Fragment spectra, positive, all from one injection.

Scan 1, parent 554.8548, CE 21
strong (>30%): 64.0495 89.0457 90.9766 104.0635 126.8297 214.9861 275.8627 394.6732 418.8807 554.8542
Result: Reads as inorganic or metal-containing ion. (p = 0.65). It comes off at 24.8 min.

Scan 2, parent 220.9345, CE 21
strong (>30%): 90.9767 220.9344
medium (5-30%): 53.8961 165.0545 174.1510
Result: Reads as inorganic or metal-containing ion. (p = 0.65). It comes off at 24.8 min.

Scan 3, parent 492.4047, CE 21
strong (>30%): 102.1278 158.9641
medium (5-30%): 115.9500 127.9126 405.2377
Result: Ion formula probably C30H54NO4+. (p = 0.87). It comes off at 24.8 min.
Annotated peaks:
  102.1278 = C6H16N+

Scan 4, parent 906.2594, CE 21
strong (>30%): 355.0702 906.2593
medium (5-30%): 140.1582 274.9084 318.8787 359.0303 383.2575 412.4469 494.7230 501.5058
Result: Reads as siloxane background ion. A better scan would help confirm this. (p = 0.93). It comes off at 24.8 min.

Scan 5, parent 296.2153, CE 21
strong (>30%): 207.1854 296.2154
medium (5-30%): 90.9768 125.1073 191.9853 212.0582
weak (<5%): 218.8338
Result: Tentative formulas, best first: C16H30N3S+ 0.23. It comes off at 24.8 min.

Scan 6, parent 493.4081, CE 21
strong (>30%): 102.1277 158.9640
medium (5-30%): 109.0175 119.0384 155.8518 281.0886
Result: Ion formula probably C30H54NO4+. What was isolated is the M+1 isotope of that ion. The spectrum may be mixed. It comes off at 24.8 min.

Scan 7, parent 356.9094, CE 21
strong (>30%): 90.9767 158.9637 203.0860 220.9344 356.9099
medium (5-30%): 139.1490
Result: Reads as inorganic or metal-containing ion. (p = 0.80). It comes off at 24.9 min.

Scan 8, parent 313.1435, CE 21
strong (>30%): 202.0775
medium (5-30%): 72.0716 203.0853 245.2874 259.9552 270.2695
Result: Ion formula probably C19H21O4+. (p = 0.54). It comes off at 24.9 min.
Annotated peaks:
  202.0775 = C16H10+•
  203.0853 = C16H11+

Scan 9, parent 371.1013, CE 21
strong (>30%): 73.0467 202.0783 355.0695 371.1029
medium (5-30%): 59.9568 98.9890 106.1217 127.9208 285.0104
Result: Reads as siloxane background ion. A better scan would help confirm this. (p = 0.93). It comes off at 24.9 min.

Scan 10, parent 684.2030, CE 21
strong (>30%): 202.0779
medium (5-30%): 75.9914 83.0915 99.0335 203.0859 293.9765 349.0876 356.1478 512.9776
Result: Reads as siloxane background ion. A better scan would help confirm this. (p = 0.93). It comes off at 24.9 min.

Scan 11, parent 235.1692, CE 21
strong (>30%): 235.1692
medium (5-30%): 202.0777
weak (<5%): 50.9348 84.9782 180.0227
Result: Ion formula probably C15H23O2+. It comes off at 24.9 min.

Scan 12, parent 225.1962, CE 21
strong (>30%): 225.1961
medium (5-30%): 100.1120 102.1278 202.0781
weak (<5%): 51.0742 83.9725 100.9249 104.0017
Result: Ion formula probably C13H25N2O+. It comes off at 24.9 min.

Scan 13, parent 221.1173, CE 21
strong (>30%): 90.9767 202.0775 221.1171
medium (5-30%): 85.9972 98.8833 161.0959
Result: Ion formula probably C13H17O3+. Possibly formed in the source. The spectrum may be mixed. It comes off at 24.9 min.

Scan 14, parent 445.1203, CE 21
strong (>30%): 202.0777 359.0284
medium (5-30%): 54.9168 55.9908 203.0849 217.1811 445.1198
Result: Reads as siloxane background ion. A better scan would help confirm this. (p = 0.93). It comes off at 24.9 min.

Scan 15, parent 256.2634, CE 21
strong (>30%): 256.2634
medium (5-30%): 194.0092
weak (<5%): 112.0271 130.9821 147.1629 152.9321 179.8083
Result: Ion formula probably C16H34NO+. It comes off at 24.9 min.

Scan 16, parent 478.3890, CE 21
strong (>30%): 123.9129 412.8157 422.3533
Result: Ion formula probably C29H52NO4+. Some main peaks are unassigned, so the spectrum may be mixed. It comes off at 24.9 min.

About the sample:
Sample origin: Homo sapiens; human cytomegalovirus
Instrument: Thermo Orbitrap Exploris 240
Study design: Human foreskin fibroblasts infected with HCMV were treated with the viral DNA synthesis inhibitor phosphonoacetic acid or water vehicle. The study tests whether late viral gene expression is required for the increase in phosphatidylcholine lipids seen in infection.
This injection: material: cultured primary fibroblast cells; strain: primary human foreskin fibroblasts (HFF); time: 72 hours post infection; treatment: HCMV infection with phosphonoacetic acid; method: positive mode, reversed phase C18; dose: 100 ug/mL
Data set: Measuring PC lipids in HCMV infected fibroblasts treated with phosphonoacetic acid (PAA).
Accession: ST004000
